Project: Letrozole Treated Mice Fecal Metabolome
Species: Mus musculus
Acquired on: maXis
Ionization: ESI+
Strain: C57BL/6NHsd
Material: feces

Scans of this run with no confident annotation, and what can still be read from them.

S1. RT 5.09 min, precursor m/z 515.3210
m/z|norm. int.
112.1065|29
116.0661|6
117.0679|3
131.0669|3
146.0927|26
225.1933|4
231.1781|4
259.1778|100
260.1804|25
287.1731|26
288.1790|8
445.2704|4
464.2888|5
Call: Ion C28H43N4O5+, likely [M+H]+ of C28H42N4O5; structure open.
Fragment ions: 287.1731: C17H23N2O2+; 259.1778: C16H23N2O+; 225.1933: C13H25N2O+

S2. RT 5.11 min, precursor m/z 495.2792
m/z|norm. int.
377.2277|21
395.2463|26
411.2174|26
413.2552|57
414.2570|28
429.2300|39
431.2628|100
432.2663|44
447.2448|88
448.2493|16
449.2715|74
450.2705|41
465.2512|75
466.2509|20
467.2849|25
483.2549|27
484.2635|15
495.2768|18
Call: Losses from the precursor: CH2O2 to 449.2715. Ranked ion formulas (unconfirmed): C24H39N4O7+, score 0.25. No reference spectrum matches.

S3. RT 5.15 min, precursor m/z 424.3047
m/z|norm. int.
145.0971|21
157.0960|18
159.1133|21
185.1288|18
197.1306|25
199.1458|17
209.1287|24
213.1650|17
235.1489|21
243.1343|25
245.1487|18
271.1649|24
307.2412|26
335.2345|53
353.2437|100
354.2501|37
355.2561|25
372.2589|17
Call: [M+NH4]+ of C24H38O5, probably 3-alpha-7-beta-12-keto, CC(CCC(=O)O)C1CCC2C3C(O)CC4CC(O)CCC4(C)C3CC(=O)C12C.

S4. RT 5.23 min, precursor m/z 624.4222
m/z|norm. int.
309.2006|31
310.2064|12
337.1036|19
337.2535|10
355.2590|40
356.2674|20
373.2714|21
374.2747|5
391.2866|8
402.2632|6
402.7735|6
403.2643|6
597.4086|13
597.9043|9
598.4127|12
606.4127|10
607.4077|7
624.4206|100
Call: Losses from the precursor: HCN to 597.4086. No formula scored well. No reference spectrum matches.

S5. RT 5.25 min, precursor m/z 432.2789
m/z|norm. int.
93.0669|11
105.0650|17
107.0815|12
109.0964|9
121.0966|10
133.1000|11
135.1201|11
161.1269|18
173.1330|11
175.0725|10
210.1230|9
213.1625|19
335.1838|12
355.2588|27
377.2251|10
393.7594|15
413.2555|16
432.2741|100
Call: Small ions: 133.1000 C10H13+. No formula scored well. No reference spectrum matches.

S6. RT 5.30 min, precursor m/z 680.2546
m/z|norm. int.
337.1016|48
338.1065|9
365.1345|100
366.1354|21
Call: Ranked ion formulas (unconfirmed): C32H42NO15+, score 0.26. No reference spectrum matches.

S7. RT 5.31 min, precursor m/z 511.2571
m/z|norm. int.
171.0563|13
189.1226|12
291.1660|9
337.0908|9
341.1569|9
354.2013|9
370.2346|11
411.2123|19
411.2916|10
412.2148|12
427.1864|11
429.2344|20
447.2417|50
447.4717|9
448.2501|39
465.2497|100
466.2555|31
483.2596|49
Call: Losses from the precursor: CO to 483.2596, CH2O2 to 465.2497, C2H8NO4P to 370.2346. Ranked ion formulas (unconfirmed): C24H39N4O6S+, score 0.15. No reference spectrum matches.

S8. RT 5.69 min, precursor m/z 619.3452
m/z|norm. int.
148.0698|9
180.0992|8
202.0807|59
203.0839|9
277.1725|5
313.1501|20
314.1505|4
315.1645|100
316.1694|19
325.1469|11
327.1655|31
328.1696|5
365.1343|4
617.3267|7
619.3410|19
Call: [M+Na]+ of C33H48N4O6; best candidate, uncertain: Stercobilinogen, CCC1C(=O)NC(Cc2[nH]c(Cc3[nH]c(CC4NC(=O)C(C)C4CC)c(C)c3CCC(=O)O)c(CCC(=O)O)c2C)C1C.
Fragment ions: 619.3410: precursor; 180.0992: C10H14NO2+; 148.0698: C4H10N3O3+
Chance of each structure for C33H48N4O6 [M+Na]+: Stercobilinogen, CCC1C(=O)NC(Cc2[nH]c(Cc3[nH]c(CC4NC(=O)C(C)C4CC)c(C)c3CCC(=O)O)c(CCC(=O)O)c2C)C1C: 68%; not listed: 32%

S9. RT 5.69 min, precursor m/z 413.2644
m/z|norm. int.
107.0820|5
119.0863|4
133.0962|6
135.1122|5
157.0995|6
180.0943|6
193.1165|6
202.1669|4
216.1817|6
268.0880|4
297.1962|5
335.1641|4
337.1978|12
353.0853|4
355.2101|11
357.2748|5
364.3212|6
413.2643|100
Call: Best ion formula, uncertain: C24H38NaO4+.

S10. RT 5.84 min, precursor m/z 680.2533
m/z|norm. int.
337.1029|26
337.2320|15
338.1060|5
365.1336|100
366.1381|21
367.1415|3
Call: Ranked ion formulas (unconfirmed): C32H42NO15+, score 0.35. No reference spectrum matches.

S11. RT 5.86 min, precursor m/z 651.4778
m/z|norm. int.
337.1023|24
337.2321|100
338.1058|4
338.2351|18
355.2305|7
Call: Ion formula C36H68NaO8+; adduct and structure open. A better scan would help confirm this.
Fragment ions: 355.2305: C16H35O8+

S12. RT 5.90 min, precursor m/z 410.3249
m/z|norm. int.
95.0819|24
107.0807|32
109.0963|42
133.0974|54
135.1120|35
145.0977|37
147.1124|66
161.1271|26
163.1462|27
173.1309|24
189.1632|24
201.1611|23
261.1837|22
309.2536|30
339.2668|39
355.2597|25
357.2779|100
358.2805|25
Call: Ion formula C24H44NO4+; adduct and structure open. Some main peaks are unassigned, so the spectrum may be mixed.

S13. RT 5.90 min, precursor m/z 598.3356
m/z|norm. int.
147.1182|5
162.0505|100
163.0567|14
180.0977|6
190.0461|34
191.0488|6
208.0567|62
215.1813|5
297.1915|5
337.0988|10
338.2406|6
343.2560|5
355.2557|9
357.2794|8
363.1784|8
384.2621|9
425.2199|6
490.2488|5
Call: Best ion formula, uncertain: C34H48NO8+.
Fragment ions: 208.0567: C10H10NO4+

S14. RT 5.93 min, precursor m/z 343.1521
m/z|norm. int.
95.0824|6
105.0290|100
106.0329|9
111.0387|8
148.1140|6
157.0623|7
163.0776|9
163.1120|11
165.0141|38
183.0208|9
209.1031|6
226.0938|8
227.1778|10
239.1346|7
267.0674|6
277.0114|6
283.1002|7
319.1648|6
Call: Ion formula C20H23O5+; adduct and structure open. A better scan would help confirm this. Some main peaks are unassigned, so the spectrum may be mixed.

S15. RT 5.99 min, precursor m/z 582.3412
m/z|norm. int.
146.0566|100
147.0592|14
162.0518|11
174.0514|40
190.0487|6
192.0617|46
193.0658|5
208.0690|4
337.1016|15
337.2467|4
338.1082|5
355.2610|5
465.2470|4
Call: Best ion formula, uncertain: C34H48NO7+.
Fragment ions: 355.2610: C24H35O2+; 337.1016: C20H17O5+; 190.0487: C10H8NO3+

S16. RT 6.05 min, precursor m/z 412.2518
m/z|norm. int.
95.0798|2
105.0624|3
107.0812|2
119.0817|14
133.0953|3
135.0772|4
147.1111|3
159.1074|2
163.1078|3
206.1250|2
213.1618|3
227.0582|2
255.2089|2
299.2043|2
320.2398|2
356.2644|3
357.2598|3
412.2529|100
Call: Small ions: 147.1111 C6H15N2O2+, 133.0953 C5H13N2O2+. No formula scored well. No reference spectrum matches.

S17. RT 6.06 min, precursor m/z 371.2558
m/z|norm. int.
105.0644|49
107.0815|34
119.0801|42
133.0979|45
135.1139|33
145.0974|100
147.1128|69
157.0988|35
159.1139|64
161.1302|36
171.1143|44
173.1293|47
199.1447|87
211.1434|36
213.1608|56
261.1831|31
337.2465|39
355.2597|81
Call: Best ion formula, uncertain: C24H35O3+. Another ion of the same compound would help confirm this. Some main peaks are unassigned, so the spectrum may be mixed.

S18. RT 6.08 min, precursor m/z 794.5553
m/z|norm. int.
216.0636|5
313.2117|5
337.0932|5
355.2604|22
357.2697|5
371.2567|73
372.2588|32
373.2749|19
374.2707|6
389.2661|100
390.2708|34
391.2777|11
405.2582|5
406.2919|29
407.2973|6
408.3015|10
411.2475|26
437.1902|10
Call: Best ion formula, uncertain: C48H76NO8+. Another ion of the same compound would help confirm this.
Fragment ions: 437.1902: C26H29O6+; 411.2475: C26H35O4+; 406.2919: C24H40NO4+; 405.2582: C24H37O5+; 391.2777: C24H39O4+; 389.2661: C24H37O4+; 373.2749: C27H35N+•; 371.2567: C27H33N+•; 355.2604: C24H35O2+; 313.2117: C21H29O2+; 216.0636: C12H10NO3+

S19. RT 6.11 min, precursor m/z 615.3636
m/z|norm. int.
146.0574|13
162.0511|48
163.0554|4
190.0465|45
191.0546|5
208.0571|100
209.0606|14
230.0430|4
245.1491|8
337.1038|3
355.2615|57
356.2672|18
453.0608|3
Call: Best ion formula, uncertain: C34H51N2O8+.
Fragment ions: 355.2615: C24H35O2+; 230.0430: C12H8NO4+; 208.0571: C10H10NO4+; 190.0465: C10H8NO3+; 146.0574: C9H8NO+

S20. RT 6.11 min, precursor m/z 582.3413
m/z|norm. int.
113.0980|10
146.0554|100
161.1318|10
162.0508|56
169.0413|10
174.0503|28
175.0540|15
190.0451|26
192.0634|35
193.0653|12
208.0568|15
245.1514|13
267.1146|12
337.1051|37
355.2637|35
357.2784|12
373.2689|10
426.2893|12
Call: Small ions: 161.1318 C12H17+. No formula scored well. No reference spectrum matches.

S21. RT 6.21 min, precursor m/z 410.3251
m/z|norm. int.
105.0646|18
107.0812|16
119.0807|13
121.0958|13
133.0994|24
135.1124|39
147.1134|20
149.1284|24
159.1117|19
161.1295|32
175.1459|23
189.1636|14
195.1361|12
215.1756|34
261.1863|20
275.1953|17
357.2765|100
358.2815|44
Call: Ion C24H44NO4+, likely [M+NH4]+ of C24H40O4; structure open.

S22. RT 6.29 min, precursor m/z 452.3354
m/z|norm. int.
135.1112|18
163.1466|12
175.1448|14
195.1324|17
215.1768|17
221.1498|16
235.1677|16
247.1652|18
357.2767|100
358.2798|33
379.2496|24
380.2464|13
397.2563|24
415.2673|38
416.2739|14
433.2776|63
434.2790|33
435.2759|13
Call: Tentatively CC(=O)OC1CCC2(C)C(CCC3C2CC(O)C2(C)C(C(C)CCC(=O)O)CCC32)C1 or a related isomer (C26H42O5, [M+NH4]+). Some main peaks are unassigned, so the spectrum may be mixed.

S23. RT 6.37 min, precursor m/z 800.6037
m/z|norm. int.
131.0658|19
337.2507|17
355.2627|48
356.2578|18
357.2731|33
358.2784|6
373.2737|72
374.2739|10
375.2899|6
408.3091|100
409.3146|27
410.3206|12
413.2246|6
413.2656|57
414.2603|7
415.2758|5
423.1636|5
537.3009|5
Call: Best ion formula, uncertain: C48H82NO8+.
Fragment ions: 414.2603: C25H36NO4+; 413.2656: C26H37O4+; 413.2246: C32H29+; 408.3091: C24H42NO4+; 373.2737: C27H35N+•; 357.2731: C24H37O2+; 337.2507: C24H33O+

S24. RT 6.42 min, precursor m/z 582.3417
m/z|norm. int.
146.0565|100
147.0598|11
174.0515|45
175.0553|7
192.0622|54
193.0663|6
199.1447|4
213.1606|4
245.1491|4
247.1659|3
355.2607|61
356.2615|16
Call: No formula scored well. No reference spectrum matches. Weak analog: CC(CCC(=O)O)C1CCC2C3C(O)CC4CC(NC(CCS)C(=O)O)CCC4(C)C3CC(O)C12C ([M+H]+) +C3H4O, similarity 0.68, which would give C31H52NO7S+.

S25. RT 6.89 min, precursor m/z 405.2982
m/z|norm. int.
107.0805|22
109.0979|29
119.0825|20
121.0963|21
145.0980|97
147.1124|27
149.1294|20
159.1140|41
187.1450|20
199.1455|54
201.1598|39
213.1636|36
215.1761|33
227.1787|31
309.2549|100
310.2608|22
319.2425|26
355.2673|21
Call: Ion formula C25H41O4+; adduct and structure open. A better scan would help confirm this. Some main peaks are unassigned, so the spectrum may be mixed.
